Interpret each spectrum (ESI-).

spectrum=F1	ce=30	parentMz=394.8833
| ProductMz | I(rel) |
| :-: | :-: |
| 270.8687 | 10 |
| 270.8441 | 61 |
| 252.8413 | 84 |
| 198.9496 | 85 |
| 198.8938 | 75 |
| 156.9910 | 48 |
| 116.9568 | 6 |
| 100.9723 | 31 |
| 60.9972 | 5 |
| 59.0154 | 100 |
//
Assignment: Likely inorganic or metal-containing ion. This scan alone may not settle the call. RT 5.4 min.

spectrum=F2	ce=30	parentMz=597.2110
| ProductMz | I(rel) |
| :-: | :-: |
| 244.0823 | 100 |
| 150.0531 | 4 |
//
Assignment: Ranked ion formulas (unconfirmed): C23H37N2O16- (100% of fragment height). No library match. RT 5.3 min.

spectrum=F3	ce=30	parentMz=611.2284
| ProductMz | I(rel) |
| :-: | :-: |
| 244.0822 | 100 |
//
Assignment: Ranked ion formulas (unconfirmed): C24H39N2O16- (100% of fragment height). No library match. RT 5.3 min.

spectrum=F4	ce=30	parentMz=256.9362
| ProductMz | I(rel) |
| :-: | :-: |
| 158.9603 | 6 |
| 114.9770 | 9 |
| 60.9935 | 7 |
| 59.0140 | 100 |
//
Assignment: Ranked ion formulas (unconfirmed): C9H7BrO2P- (44% of fragment height). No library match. RT 5.4 min.

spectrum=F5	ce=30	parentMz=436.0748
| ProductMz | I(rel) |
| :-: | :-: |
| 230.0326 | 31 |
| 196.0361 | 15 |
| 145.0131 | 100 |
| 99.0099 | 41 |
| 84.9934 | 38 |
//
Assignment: Ranked ion formulas (unconfirmed): C14H19N3O11P- (100% of fragment height). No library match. RT 5.3 min.

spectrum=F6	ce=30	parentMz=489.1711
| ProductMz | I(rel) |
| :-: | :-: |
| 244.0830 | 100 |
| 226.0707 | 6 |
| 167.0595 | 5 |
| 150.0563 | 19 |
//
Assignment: Possibly a dimer of the ion at 244.0830. Ranked ion formulas (unconfirmed): C20H29N2O12- (100% of fragment height). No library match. RT 5.3 min.

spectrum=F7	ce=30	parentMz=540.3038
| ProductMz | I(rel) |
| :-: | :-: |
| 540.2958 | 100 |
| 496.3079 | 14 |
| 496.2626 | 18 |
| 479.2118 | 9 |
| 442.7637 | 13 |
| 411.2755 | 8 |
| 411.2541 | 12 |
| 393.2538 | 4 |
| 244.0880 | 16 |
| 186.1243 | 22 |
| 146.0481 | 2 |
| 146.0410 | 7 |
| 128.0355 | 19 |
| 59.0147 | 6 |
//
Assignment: Small ions: 128.0355 C5H6NO3-, 59.0147 C2H3O2-. No formula scored well. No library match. RT 5.3 min.

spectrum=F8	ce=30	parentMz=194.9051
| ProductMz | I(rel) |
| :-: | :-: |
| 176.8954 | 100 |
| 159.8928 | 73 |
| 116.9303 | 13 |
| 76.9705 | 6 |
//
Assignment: Likely inorganic or metal-containing ion. RT 5.3 min.

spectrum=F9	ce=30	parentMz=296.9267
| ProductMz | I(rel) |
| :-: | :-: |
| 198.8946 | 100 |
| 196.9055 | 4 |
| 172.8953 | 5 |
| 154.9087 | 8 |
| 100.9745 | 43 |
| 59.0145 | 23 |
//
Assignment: Likely inorganic or metal-containing ion. The spectrum may be mixed. RT 5.4 min.

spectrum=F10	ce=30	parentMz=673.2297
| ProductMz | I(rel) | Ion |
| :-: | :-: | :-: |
| 428.2218 | 18 |  |
| 244.0818 | 100 | C10H14NO6- |
//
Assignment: Best ion formula, uncertain: C25H41N2O19-. This scan alone may not settle the call. RT 5.3 min.

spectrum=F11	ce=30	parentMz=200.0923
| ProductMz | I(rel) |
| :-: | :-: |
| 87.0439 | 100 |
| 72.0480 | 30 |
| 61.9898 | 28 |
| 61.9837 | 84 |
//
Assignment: Best ion formula, uncertain: C9H14NO4-. This scan alone may not settle the call. RT 5.3 min.

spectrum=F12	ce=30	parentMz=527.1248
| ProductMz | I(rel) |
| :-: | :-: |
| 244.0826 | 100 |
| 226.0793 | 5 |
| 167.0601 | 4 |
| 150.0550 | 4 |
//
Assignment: Ranked ion formulas (unconfirmed): C18H28N2O14P- (100% of fragment height). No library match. RT 5.3 min.

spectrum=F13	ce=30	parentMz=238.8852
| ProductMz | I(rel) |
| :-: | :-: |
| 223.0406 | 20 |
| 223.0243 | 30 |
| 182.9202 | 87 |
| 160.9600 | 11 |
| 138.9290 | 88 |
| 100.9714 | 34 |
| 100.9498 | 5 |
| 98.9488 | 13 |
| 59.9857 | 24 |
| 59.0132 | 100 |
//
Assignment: Likely inorganic or metal-containing ion. The spectrum may be mixed. RT 5.3 min.

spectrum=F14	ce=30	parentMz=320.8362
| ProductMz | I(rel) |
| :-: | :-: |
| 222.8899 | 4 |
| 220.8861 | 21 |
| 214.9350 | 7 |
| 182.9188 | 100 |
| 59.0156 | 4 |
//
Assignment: Likely inorganic or metal-containing ion. RT 5.4 min.

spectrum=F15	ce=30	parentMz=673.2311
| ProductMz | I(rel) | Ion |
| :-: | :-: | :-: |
| 244.1004 | 21 | C17H12N2-• |
| 244.0798 | 100 |  |
//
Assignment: Best ion formula, uncertain: C25H41N2O19-. This scan alone may not settle the call. RT 5.3 min.

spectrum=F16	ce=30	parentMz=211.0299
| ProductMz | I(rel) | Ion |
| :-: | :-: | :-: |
| 124.0155 | 100 | C4H2N3O2- loss of C3H5NS |
| 118.0407 | 98 | C6H4N3- loss of CH3NO2S |
| 93.0399 | 69 |  |
| 59.0135 | 28 | C2H3O2- loss of C5H4N4S |
| 57.9783 | 89 |  |
| 57.9729 | 27 |  |
//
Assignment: Best ion formula, uncertain: C7H7N4O2S-. RT 5.4 min.

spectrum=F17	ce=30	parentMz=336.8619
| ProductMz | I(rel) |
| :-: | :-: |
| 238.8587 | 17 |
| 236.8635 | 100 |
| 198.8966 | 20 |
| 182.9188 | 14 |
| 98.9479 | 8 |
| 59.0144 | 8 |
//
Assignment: Likely inorganic or metal-containing ion. The spectrum may be mixed. RT 5.4 min.

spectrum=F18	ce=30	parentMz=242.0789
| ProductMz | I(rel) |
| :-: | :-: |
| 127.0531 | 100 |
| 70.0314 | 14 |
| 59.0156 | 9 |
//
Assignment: Best ion formula, uncertain: C9H12N3O5-. This scan alone may not settle the call. Much of the strong signal is not assigned to this ion. RT 5.4 min.

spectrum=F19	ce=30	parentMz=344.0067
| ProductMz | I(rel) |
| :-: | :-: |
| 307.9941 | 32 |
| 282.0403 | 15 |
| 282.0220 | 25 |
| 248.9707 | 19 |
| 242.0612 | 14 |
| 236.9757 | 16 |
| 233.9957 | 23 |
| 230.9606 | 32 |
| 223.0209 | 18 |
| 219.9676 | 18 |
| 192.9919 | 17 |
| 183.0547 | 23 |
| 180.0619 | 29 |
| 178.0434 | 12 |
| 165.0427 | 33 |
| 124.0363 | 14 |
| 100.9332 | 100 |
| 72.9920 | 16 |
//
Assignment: Small ions: 72.9920 C2HO3-. No formula scored well. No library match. RT 5.3 min.

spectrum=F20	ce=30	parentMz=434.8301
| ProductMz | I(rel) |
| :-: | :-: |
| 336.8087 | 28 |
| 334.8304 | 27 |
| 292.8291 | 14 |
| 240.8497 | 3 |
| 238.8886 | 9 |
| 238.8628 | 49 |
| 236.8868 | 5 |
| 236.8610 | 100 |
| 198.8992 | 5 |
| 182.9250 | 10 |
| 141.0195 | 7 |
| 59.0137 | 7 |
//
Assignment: Likely inorganic or metal-containing ion. RT 5.4 min.

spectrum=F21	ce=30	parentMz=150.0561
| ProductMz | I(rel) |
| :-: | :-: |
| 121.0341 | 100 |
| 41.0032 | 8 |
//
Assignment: Composition C8H8NO2-; not identified further. This scan alone may not settle the call. Much of the strong signal is not assigned to this ion. RT 5.3 min.

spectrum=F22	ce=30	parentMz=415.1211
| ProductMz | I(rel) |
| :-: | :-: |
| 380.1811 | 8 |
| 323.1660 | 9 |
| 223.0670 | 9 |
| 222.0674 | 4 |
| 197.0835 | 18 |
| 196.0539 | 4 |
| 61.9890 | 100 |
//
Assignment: Ranked ion formulas (unconfirmed): C20H20FN4O3S- (86% of fragment height). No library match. RT 5.3 min.

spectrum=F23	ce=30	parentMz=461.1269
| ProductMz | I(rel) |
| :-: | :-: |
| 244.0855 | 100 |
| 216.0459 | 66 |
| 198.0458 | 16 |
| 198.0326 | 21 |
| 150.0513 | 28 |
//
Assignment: Ranked ion formulas (unconfirmed): C24H21N4O4S- (100% of fragment height). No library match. RT 5.3 min.

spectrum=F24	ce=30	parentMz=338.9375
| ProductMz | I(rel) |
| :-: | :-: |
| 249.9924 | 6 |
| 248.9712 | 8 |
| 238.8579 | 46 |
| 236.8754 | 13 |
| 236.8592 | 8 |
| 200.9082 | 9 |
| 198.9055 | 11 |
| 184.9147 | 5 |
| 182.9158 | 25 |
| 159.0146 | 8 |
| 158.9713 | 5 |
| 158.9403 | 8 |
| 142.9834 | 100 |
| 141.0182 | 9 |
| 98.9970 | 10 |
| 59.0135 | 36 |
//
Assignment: Likely inorganic or metal-containing ion. This scan alone may not settle the call. The spectrum may be mixed. RT 5.4 min.

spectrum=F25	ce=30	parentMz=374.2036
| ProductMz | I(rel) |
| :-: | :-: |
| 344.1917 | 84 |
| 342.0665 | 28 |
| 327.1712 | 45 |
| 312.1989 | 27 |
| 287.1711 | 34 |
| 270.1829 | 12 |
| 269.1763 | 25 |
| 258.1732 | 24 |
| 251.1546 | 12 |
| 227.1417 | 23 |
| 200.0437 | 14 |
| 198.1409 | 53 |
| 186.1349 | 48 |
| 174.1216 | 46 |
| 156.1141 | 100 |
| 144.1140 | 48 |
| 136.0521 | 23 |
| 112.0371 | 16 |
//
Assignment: No formula scored well. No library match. RT 5.3 min.

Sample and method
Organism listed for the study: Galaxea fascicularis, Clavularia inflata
MS platform: ABI Sciex 6600 TripleTOF
Preparation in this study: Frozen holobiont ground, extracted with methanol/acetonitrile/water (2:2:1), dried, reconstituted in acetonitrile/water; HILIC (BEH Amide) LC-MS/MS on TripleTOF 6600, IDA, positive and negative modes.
Method: HILIC, negative mode
Material: whole coral holobiont
Treatment: control (27 °C)
Time: 72 h
Data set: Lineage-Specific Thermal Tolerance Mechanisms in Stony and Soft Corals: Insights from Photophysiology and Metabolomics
